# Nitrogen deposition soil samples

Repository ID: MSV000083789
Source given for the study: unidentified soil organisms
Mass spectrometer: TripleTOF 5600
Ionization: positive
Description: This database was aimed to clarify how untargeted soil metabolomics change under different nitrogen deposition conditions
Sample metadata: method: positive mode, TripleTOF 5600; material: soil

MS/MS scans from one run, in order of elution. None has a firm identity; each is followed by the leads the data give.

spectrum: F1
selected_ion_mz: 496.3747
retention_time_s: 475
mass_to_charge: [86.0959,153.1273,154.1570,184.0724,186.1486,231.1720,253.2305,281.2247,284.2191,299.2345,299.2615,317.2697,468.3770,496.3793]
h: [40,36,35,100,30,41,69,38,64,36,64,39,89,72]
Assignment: Precursor loses CO to 468.3770. Low-mass fragments fit 86.0959 C5H12N+.

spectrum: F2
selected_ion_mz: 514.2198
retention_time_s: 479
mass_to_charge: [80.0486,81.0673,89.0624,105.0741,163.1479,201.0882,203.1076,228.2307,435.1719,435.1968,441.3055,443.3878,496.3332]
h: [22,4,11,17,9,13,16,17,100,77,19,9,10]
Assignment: Best ion formula, uncertain: C29H33NNaO6+. This ion alone may not settle the call.

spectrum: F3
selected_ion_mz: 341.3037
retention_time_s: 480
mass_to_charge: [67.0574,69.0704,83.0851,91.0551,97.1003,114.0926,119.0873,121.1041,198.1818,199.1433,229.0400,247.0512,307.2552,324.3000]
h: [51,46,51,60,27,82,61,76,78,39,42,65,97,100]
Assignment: Low-mass fragments fit 114.0926 C6H12NO+, 97.1003 C7H13+, 83.0851 C6H11+, 69.0704 C5H9+.
